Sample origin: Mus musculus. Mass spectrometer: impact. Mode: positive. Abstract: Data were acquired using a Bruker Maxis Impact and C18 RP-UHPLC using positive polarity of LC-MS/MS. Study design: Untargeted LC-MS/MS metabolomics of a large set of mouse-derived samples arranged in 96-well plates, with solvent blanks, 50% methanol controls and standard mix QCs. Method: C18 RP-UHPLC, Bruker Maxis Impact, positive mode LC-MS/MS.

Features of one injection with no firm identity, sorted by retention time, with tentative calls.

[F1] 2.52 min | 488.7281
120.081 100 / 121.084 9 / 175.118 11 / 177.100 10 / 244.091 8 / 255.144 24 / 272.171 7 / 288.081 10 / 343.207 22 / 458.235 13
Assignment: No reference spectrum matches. No formula scored well. By mass alone: 120.081 C8H10N+.

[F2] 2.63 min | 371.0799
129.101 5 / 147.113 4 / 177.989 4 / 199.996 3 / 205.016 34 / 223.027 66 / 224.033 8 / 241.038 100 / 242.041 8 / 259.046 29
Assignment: Likely metal adduct ion.

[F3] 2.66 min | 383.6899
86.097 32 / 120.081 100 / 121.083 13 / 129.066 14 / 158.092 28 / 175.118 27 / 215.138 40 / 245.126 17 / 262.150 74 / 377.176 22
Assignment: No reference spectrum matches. No formula scored well. By mass alone: 158.092 C6H12N3O2+, 120.081 C8H10N+.

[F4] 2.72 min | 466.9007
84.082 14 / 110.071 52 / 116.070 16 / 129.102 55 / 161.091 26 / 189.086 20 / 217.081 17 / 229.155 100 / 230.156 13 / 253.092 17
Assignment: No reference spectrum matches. No formula scored well. By mass alone: 161.091 C6H13N2O3+, 129.102 C6H13N2O+, 110.071 C5H8N3+.

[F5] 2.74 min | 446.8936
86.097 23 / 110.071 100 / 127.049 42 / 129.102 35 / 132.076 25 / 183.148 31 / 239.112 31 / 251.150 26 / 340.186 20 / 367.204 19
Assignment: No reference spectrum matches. No formula scored well. By mass alone: 129.102 C6H13N2O+, 110.071 C5H8N3+.

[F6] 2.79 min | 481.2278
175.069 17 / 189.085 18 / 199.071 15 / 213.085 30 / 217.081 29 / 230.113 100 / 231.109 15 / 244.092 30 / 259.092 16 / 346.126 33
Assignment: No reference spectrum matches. No formula scored well.

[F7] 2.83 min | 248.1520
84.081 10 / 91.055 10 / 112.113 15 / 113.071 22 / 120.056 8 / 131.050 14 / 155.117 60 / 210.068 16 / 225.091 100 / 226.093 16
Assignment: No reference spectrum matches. No formula scored well. By mass alone: 155.117 C8H15N2O+, 113.071 C5H9N2O+, 84.081 C5H10N+.

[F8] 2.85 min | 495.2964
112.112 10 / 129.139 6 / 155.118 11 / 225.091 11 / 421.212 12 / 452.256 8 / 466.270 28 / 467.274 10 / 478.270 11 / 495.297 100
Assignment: Ion C28H39N4O4+, likely [M+H]+ of C28H38N4O4; structure open. Class: Macrolactams.
Assigned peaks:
112.112 C7H14N+
129.139 C7H17N2+
155.118 C8H15N2O+
225.091 C15H13O2+
421.212 C25H29N2O4+ (C3H10N2 lost)
466.270 C27H36N3O4+ (CH3N lost)
478.270 C28H36N3O4+ (NH3 lost)
495.297 C28H39N4O4+ precursor
Possible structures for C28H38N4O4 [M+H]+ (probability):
O=C1CC2NCCCNCCCCN(CCCN1)C(=O)CCc1ccc(O)c(c1)Oc1ccc2cc1 (in silico) (0.17)
other (0.83)

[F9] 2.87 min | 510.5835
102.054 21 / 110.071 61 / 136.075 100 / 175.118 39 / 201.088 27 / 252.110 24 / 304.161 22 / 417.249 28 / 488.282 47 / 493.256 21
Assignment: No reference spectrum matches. No formula scored well. By mass alone: 136.075 C8H10NO+, 110.071 C5H8N3+, 102.054 C4H8NO2+.

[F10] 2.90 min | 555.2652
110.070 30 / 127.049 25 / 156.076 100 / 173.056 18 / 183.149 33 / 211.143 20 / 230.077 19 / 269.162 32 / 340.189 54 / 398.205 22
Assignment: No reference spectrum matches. No formula scored well. By mass alone: 156.076 C6H10N3O2+.

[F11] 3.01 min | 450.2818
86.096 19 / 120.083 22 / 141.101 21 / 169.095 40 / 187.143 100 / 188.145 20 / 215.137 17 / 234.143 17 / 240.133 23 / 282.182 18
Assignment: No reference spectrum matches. No formula scored well. By mass alone: 86.096 C5H12N+.

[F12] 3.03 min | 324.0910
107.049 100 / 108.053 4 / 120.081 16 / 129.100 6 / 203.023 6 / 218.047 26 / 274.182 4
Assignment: Ion formula probably C15H18NO5S+.
Assigned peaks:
107.049 C7H7O+
120.081 C8H10N+
218.047 C8H12NO4S+

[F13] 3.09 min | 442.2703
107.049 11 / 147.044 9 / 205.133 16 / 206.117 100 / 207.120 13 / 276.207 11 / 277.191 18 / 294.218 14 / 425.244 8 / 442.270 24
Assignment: Ion C25H36N3O4+, likely [M+H]+ of C25H35N3O4; structure open. Class: Phenols.
Assigned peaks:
107.049 C7H7O+
147.044 C9H7O2+
205.133 C12H17N2O+
206.117 C12H16NO2+
276.207 C16H26N3O+
277.191 C16H25N2O2+
294.218 C16H28N3O2+
442.270 C25H36N3O4+ precursor
Possible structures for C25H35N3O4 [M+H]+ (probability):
NCCCCN(CCCNC(=O)CCc1ccc(O)cc1)C(=O)CCc1ccc(O)cc1 (in silico) (0.11)
O=C(CCc1ccc(O)cc1)NCCCCNCCCNC(=O)CCc1ccc(O)cc1 (in silico) (0.05)
other (0.84)

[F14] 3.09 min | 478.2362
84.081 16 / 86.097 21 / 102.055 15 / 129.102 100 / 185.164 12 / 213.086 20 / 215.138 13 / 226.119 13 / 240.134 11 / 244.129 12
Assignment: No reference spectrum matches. No formula scored well. By mass alone: 129.102 C6H13N2O+, 102.055 C4H8NO2+, 84.081 C5H10N+.

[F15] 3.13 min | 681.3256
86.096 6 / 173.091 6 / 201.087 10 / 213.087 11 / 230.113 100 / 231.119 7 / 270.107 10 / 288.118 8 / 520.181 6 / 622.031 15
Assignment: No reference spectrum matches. No formula scored well. By mass alone: 173.091 C7H13N2O3+, 86.096 C5H12N+.

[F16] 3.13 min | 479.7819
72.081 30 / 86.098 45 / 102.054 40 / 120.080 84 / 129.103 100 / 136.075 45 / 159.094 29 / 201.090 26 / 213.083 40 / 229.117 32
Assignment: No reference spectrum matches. No formula scored well. By mass alone: 120.080 C8H10N+, 72.081 C4H10N+.

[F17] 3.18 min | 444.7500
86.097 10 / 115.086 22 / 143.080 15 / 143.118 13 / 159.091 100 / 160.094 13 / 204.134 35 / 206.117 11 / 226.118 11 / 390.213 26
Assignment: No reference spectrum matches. No formula scored well. By mass alone: 159.091 C10H11N2+, 143.118 C7H15N2O+, 115.086 C5H11N2O+.

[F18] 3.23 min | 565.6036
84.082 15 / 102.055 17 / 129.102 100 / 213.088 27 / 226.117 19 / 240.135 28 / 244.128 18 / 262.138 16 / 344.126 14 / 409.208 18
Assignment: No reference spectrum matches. No formula scored well. By mass alone: 129.102 C6H13N2O+, 102.055 C4H8NO2+.

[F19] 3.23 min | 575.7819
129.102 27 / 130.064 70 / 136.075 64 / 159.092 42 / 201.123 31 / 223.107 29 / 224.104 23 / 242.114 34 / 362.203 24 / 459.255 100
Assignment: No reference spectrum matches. No formula scored well. By mass alone: 136.075 C8H10NO+, 130.064 C9H8N+, 129.102 C6H13N2O+.

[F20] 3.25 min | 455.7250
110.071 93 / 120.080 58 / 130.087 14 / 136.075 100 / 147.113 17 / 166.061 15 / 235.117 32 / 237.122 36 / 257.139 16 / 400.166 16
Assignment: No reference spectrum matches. No formula scored well. By mass alone: 147.113 C6H15N2O2+, 120.080 C8H10N+.

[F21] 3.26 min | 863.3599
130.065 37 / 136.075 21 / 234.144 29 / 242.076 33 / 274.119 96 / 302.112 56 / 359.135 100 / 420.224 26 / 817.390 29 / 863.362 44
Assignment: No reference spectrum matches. No formula scored well. By mass alone: 136.075 C8H10NO+, 130.065 C9H8N+.

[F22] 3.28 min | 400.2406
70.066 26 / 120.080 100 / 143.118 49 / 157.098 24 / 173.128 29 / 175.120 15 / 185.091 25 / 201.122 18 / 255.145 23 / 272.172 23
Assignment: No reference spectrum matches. No formula scored well. By mass alone: 173.128 C8H17N2O2+, 143.118 C7H15N2O+, 120.080 C8H10N+.

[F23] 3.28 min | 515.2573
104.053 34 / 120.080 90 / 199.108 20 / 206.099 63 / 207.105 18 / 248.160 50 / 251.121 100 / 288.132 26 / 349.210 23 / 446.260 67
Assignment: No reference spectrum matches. No formula scored well. By mass alone: 120.080 C8H10N+.

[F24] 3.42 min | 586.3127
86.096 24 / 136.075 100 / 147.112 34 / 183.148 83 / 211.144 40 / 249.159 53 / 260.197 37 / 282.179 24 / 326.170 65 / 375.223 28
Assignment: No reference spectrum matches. Tentative formulas, best first: C31H44N3O8+ (85% of fragment height). By mass alone: 147.112 C6H15N2O2+, 136.075 C8H10NO+, 86.096 C5H12N+.

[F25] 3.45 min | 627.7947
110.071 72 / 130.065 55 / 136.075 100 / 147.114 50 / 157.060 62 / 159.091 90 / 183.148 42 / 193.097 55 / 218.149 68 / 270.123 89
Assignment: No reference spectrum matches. No formula scored well. By mass alone: 159.091 C10H11N2+, 157.060 C6H9N2O3+, 136.075 C8H10NO+, 130.065 C9H8N+, 110.071 C5H8N3+.

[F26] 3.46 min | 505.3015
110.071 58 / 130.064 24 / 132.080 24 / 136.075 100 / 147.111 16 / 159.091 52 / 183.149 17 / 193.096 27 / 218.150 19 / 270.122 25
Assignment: Ion C26H41N4O6+, likely [M+H]+ of C26H40N4O6; structure open. This scan alone may not settle the call.
Assigned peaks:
110.071 C5H8N3+
130.064 C9H8N+
132.080 C9H10N+
136.075 C8H10NO+
159.091 C10H11N2+
183.149 C10H19N2O+
193.096 C10H13N2O2+
270.122 C15H16N3O2+

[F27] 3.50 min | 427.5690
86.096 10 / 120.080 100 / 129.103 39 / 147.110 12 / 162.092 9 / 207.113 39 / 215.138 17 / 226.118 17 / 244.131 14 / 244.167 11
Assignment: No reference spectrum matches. No formula scored well. By mass alone: 120.080 C8H10N+, 86.096 C5H12N+.

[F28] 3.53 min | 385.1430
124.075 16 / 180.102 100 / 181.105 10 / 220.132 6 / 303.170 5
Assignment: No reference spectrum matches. Tentative formulas, best first: C17H25N2O6S+ (87% of fragment height). The first would be C17H24N2O6S as [M+H]+. Assuming C17H25N2O6S+: fragments: 303.170 C17H23N2O3+, 220.132 C13H18NO2+, 180.102 C10H14NO2+, 124.075 C7H10NO+.

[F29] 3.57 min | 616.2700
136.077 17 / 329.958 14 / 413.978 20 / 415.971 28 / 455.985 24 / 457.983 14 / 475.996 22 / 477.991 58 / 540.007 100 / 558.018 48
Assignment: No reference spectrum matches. No formula scored well.

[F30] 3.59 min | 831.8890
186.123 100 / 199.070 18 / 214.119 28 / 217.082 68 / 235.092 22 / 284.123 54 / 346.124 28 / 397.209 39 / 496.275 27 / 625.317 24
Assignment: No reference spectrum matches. No formula scored well.

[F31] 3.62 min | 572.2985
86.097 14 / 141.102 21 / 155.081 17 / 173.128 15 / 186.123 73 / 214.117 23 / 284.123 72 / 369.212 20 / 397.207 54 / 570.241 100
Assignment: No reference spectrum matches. No formula scored well. By mass alone: 173.128 C8H17N2O2+, 155.081 C7H11N2O2+, 141.102 C7H13N2O+.

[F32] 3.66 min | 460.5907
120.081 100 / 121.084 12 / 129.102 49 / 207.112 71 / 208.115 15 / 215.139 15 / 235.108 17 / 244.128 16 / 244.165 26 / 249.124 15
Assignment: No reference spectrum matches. No formula scored well. By mass alone: 129.102 C6H13N2O+, 120.081 C8H10N+.

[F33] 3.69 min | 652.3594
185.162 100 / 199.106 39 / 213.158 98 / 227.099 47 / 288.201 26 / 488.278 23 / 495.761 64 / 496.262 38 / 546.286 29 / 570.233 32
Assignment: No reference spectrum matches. No formula scored well.

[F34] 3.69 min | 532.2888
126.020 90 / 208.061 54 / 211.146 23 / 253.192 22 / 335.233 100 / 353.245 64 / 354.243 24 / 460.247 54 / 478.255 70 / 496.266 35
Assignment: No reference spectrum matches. No formula scored well. Losses from the precursor: 2 H2O to 496.266, 3 H2O to 478.255.
